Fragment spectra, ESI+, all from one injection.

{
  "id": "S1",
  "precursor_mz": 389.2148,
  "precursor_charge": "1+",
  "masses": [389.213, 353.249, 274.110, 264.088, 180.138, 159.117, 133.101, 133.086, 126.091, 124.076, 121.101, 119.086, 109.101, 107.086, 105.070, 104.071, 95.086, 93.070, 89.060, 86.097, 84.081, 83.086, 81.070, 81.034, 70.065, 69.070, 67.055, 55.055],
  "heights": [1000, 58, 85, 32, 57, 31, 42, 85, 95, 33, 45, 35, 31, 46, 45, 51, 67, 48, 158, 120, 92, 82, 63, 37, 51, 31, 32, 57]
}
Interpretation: Low-mass fragments fit 159.117 C12H15+, 133.101 C10H13+, 119.086 C9H11+, 109.101 C8H13+, 107.086 C8H11+, 105.070 C8H9+, 104.071 C4H10NO2+, 95.086 C7H11+, 93.070 C7H9+, 89.060 C4H9O2+, 86.097 C5H12N+, 84.081 C5H10N+, 83.086 C6H11+, 81.070 C6H9+, 81.034 C5H5O+, 70.065 C4H8N+, 69.070 C5H9+, 67.055 C5H7+, 55.055 C4H7+. Retention 235 s.

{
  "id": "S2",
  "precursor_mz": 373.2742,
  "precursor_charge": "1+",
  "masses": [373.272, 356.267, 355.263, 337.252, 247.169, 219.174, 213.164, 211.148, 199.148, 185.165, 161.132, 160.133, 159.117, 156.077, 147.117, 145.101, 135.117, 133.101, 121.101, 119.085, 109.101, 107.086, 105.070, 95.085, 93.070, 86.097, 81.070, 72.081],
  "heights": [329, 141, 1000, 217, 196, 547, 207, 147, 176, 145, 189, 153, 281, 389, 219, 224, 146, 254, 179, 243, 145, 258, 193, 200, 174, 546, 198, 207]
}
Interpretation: Neutral losses: H2O to 355.263, 2 H2O to 337.252. Low-mass fragments fit 161.132 C12H17+, 159.117 C12H15+, 147.117 C11H15+, 145.101 C11H13+, 135.117 C10H15+, 133.101 C10H13+, 119.085 C9H11+, 109.101 C8H13+, 107.086 C8H11+, 105.070 C8H9+, 95.085 C7H11+, 93.070 C7H9+, 86.097 C5H12N+, 81.070 C6H9+, 72.081 C4H10N+. Retention 238 s.

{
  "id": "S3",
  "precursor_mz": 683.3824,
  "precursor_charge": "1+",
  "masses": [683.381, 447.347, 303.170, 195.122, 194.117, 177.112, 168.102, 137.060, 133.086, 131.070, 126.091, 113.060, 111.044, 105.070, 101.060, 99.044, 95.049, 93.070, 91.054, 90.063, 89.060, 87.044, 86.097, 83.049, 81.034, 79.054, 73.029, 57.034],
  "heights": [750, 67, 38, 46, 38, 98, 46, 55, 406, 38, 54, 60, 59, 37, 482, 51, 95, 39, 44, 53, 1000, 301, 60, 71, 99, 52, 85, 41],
  "ann": ["C30H60NaO15+ (precursor)", "C28H47O4+", "", "C8H19O5+", "", "C8H17O4+", "", "C8H9O2+", "C6H13O3+", "", "", "C6H9O2+", "C6H7O2+", "", "C5H9O2+", "C5H7O2+", "C6H7O+", "", "C7H7+", "", "C4H9O2+", "C4H7O2+", "", "C5H7O+", "C5H5O+", "C6H7+", "C3H5O2+", "C3H5O+"]
}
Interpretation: Ion C30H60NaO15+, likely [M+Na]+ of C30H60O15; structure open. Another ion of the same compound would help confirm this. Estimated probability 0.74. Retention 241 s.

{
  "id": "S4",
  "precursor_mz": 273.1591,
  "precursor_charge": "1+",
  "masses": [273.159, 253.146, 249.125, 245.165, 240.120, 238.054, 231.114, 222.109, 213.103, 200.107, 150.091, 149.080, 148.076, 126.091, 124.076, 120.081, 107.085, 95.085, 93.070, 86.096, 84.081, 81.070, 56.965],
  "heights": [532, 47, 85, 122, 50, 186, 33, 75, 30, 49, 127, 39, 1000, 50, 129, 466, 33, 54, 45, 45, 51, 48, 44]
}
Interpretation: Neutral losses: CO to 245.165. Low-mass fragments fit 120.081 C8H10N+, 95.085 C7H11+, 84.081 C5H10N+. Candidate ion formulas, none certain: C16H21N2O2+ 0.34. Retention 242 s.

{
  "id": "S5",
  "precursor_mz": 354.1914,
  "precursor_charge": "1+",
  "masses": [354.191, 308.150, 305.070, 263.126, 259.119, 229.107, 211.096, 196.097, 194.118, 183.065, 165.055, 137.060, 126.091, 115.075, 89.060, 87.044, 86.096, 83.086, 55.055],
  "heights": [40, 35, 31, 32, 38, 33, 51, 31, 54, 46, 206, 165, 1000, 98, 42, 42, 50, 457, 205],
  "ann": ["C18H28NO6+ (precursor)", "", "", "", "", "", "C11H15O4+", "", "C11H16NO2+", "C9H11O4+", "C9H9O3+", "C8H9O2+", "C7H12NO+", "C6H11O2+", "C4H9O2+", "C4H7O2+", "C5H12N+", "C6H11+", "C4H7+"]
}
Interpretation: Tentative composition C18H28NO6+. Estimated probability 0.51. Retention 243 s.

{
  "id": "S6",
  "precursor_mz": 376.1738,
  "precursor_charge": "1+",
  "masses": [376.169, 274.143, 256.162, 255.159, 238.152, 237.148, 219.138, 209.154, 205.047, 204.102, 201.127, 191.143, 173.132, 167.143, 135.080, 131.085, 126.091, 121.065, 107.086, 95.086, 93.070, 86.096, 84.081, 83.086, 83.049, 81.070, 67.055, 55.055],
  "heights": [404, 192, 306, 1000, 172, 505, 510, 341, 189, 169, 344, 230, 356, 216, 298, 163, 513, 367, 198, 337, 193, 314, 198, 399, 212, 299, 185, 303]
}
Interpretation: Low-mass fragments fit 173.132 C13H17+, 131.085 C10H11+, 107.086 C8H11+, 95.086 C7H11+, 93.070 C7H9+, 86.096 C5H12N+, 84.081 C5H10N+, 83.086 C6H11+, 83.049 C5H7O+, 81.070 C6H9+, 67.055 C5H7+, 55.055 C4H7+. Candidate ion formulas, none certain: C20H26NO6+ 0.40. Retention 243 s.

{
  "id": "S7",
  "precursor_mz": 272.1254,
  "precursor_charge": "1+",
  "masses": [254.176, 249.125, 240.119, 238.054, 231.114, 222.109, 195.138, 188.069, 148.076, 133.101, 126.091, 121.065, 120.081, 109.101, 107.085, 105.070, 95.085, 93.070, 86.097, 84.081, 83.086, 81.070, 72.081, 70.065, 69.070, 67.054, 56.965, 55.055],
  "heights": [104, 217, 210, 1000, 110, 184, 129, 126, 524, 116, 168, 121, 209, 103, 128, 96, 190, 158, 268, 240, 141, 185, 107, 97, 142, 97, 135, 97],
  "ann": ["", "", "", "", "", "C10H17NNaO3+ (loss of C4H2)", "C12H19O2+ (loss of C2NNaO)", "C9H11NNaO2+ (loss of C5H8O)", "C9H10NO+", "C10H13+", "C7H12NO+", "C8H9O+", "C8H10N+", "C8H13+", "C8H11+", "C8H9+", "C7H11+", "C7H9+", "C5H12N+", "C5H10N+", "C6H11+", "C6H9+", "C4H10N+", "C4H8N+", "C5H9+", "C5H7+", "", "C4H7+"]
}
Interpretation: Ion formula C14H19NNaO3+; adduct and structure open. Class: Carboxylic acids and derivatives. Another ion of the same compound would help confirm this. Estimated probability 0.91. Retention 244 s.

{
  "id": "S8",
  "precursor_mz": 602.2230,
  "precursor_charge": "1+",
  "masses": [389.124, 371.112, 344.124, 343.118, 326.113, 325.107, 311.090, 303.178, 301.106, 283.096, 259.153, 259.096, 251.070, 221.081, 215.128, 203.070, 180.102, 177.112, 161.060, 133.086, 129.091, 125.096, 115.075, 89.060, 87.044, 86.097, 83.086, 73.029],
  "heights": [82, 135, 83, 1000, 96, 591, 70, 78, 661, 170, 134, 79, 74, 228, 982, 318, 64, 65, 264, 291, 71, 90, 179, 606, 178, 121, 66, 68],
  "ann": ["C20H21O8+", "C20H19O7+", "", "C19H19O6+", "", "C19H17O5+", "C18H15O5+", "", "C17H17O5+", "C17H15O4+", "C13H23O5+", "C15H15O4+", "C16H11O3+", "C12H13O4+", "C11H19O4+", "C12H11O3+", "C10H14NO2+", "C8H17O4+", "C10H9O2+", "C6H13O3+", "C7H13O2+", "C8H13O+", "C6H11O2+", "C4H9O2+", "C4H7O2+", "", "C6H11+", "C3H5O2+"]
}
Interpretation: Ion C30H36NO12+, likely [M+NH4]+ of C30H32O12; structure open. Estimated probability 0.80. Retention 244 s.

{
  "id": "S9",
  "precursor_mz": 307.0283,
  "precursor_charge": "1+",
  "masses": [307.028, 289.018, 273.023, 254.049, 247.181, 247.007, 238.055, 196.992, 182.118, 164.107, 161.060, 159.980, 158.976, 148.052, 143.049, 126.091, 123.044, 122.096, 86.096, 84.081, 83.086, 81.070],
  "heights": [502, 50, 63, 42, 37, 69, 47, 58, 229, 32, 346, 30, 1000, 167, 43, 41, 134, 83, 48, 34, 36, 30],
  "ann": ["C16H13Cl2O2+ (precursor)", "C16H11Cl2O+ (loss of H2O)", "", "", "", "C14H9Cl2+ (loss of C2H4O2)", "", "C10H7Cl2+", "", "", "C10H9O2+", "", "C7H5Cl2+", "C9H8O2+•", "C10H7O+", "", "C7H7O2+", "", "", "", "", ""]
}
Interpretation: Tentative composition C16H13Cl2O2+. Estimated probability 0.70. Retention 245 s.

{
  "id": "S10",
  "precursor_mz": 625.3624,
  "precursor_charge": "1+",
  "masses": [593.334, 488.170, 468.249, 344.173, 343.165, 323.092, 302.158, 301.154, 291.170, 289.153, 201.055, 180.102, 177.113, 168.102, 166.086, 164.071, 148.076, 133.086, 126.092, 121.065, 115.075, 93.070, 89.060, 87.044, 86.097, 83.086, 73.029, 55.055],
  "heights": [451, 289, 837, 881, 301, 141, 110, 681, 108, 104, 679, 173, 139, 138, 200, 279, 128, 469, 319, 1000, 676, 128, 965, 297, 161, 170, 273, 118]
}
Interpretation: Low-mass fragments fit 126.092 C7H12NO+, 93.070 C7H9+, 89.060 C4H9O2+, 87.044 C4H7O2+, 86.097 C5H12N+, 83.086 C6H11+, 73.029 C3H5O2+, 55.055 C4H7+. Retention 245 s.

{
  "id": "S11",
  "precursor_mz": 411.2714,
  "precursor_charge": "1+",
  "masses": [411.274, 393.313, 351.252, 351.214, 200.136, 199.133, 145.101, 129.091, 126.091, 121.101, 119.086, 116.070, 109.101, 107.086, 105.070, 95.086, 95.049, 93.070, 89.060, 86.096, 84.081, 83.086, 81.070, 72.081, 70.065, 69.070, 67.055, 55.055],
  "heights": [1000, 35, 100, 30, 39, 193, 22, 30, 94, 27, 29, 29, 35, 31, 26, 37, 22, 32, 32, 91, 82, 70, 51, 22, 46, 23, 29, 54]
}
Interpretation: Neutral losses: C2H4O2 to 351.252. Low-mass fragments fit 145.101 C11H13+, 129.091 C7H13O2+, 119.086 C9H11+, 116.070 C5H10NO2+, 109.101 C8H13+, 107.086 C8H11+, 105.070 C8H9+, 95.086 C7H11+, 93.070 C7H9+, 89.060 C4H9O2+, 86.096 C5H12N+, 84.081 C5H10N+, 83.086 C6H11+, 81.070 C6H9+, 72.081 C4H10N+, 70.065 C4H8N+, 69.070 C5H9+, 67.055 C5H7+, 55.055 C4H7+. Retention 247 s.

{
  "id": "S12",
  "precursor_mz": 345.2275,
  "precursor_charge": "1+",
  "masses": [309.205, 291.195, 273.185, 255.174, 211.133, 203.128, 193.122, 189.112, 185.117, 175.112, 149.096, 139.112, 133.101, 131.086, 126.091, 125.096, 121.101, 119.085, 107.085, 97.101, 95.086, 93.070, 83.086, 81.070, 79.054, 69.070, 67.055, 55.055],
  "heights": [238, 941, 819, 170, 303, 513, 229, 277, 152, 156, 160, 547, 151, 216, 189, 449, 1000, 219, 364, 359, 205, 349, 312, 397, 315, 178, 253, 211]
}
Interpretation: Neutral losses: 2 H2O to 309.205, 3 H2O to 291.195. Low-mass fragments fit 133.101 C10H13+, 131.086 C10H11+, 119.085 C9H11+, 107.085 C8H11+, 97.101 C7H13+, 95.086 C7H11+, 93.070 C7H9+, 83.086 C6H11+, 81.070 C6H9+, 79.054 C6H7+, 69.070 C5H9+, 67.055 C5H7+, 55.055 C4H7+. Retention 247 s.

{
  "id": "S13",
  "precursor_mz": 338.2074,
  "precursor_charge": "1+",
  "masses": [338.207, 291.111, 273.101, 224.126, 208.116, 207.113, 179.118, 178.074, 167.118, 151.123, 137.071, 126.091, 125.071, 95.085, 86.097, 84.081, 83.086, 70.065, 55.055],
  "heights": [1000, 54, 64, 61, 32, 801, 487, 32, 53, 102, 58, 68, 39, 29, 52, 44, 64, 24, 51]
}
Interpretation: Candidate ion formulas, none certain: C17H28N3O4+ 0.85. The first would be C17H27N3O4 as [M+H]+. Assuming C17H28N3O4+: main product ions: 207.113 C11H15N2O2+, 179.118 C10H15N2O+, 167.118 C9H15N2O+, 151.123 C9H15N2+, 137.071 C7H9N2O+, 126.091 C7H12NO+, 125.071 C6H9N2O+, 86.097 C5H12N+, 84.081 C5H10N+, 83.086 C6H11+, 55.055 C4H7+. Retention 247 s.

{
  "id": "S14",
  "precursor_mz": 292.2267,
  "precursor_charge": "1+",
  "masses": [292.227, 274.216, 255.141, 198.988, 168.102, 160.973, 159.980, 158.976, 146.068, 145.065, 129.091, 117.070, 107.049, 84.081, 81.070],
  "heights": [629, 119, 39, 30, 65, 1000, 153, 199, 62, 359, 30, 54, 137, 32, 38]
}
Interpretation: Ion formula C18H30NO2+; adduct and structure open. Much of the strong signal is not assigned to this ion. Retention 247 s.

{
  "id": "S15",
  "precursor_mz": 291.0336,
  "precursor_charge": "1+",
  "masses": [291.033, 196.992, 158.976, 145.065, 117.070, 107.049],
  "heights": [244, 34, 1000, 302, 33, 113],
  "ann": ["C16H13Cl2O+ (precursor)", "", "C7H5Cl2+", "C10H9O+", "", "C7H7O+"]
}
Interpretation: Tentative composition C16H13Cl2O+. Estimated probability 0.89. Retention 248 s.

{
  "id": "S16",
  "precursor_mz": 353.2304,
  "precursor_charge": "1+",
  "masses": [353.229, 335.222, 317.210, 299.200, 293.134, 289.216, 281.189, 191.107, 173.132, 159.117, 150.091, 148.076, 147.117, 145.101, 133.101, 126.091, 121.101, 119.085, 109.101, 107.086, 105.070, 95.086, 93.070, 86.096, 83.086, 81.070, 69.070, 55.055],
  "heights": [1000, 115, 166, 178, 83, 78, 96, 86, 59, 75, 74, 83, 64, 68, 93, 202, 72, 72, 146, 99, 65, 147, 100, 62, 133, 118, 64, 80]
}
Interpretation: Neutral losses: 2 H2O to 317.210, 3 H2O to 299.200, CH2O2 + H2O to 289.216. Low-mass fragments fit 173.132 C13H17+, 159.117 C12H15+, 147.117 C11H15+, 145.101 C11H13+, 133.101 C10H13+, 119.085 C9H11+, 109.101 C8H13+, 107.086 C8H11+, 105.070 C8H9+, 95.086 C7H11+, 93.070 C7H9+, 86.096 C5H12N+, 83.086 C6H11+, 81.070 C6H9+, 69.070 C5H9+, 55.055 C4H7+. Retention 251 s.

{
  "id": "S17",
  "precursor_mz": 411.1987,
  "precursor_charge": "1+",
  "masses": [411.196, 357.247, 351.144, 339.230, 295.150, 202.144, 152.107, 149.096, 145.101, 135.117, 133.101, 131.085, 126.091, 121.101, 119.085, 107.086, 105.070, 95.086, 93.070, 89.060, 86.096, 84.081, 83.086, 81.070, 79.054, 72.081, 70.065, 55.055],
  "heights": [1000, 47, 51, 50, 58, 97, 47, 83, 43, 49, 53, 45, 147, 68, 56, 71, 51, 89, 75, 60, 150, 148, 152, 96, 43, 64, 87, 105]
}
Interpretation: Low-mass fragments fit 152.107 C9H14NO+, 145.101 C11H13+, 135.117 C10H15+, 133.101 C10H13+, 131.085 C10H11+, 119.085 C9H11+, 107.086 C8H11+, 105.070 C8H9+, 95.086 C7H11+, 93.070 C7H9+, 89.060 C4H9O2+, 86.096 C5H12N+, 84.081 C5H10N+, 83.086 C6H11+, 81.070 C6H9+, 79.054 C6H7+, 72.081 C4H10N+, 70.065 C4H8N+, 55.055 C4H7+. Retention 253 s.

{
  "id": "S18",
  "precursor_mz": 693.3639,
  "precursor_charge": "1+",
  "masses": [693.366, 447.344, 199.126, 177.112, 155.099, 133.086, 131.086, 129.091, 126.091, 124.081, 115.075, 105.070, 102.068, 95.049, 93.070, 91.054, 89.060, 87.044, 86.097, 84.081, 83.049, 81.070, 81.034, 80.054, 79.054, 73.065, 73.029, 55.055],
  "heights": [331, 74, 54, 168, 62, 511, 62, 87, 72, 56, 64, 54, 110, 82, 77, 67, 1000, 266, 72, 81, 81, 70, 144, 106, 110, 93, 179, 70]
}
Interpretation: Low-mass fragments fit 131.086 C10H11+, 105.070 C8H9+, 93.070 C7H9+, 91.054 C7H7+, 89.060 C4H9O2+, 87.044 C4H7O2+, 86.097 C5H12N+, 84.081 C5H10N+, 81.070 C6H9+, 79.054 C6H7+, 73.065 C4H9O+, 73.029 C3H5O2+, 55.055 C4H7+. Retention 254 s.

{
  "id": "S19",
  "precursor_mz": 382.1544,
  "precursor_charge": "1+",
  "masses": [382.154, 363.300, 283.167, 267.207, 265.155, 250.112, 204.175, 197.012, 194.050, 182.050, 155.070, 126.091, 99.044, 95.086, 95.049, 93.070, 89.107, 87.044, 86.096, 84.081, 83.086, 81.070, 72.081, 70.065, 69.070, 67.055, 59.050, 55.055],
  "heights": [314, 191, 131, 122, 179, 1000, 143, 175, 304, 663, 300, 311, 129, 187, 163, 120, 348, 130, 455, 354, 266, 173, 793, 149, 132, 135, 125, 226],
  "ann": ["C16H24N5O4S+ (precursor)", "", "C14H23N2O4+ (loss of C2HN3S)", "", "C14H21N2O3+", "C11H16N5S+", "C14H22N+", "C6H5N4O2S+", "C7H8N5S+", "C6H8N5S+", "C8H11O3+", "C7H12NO+", "C5H7O2+", "C7H11+", "C6H7O+", "C7H9+", "C4H13N2+", "C4H7O2+", "C5H12N+", "C5H10N+", "C6H11+", "C6H9+", "C4H10N+", "C4H8N+", "C5H9+", "C5H7+", "C3H7O+", "C4H7+"]
}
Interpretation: [M+H]+ of C16H23N5O4S; best candidate, uncertain: CSc1nc(NCC=C(C)C)c2ncn(C3OC(CO)C(O)C3O)c2n1. Class: Purine nucleosides. Estimated probability 0.69. Retention 256 s.
Possible structures for C16H23N5O4S [M+H]+ (probability): 0.69 CSc1nc(NCC=C(C)C)c2ncn(C3OC(CO)C(O)C3O)c2n1 | 0.31 other

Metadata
Sample origin: Homo sapiens
MS platform: Q Exactive
Study design: Untargeted metabolomics of stool from healthy participants, part of a study of eating behavior development.
Extract: ethanol-water (9:1)
Material: stool
Clinical group: healthy
Method: C18 RP-UHPLC, Q Exactive, positive mode
Title: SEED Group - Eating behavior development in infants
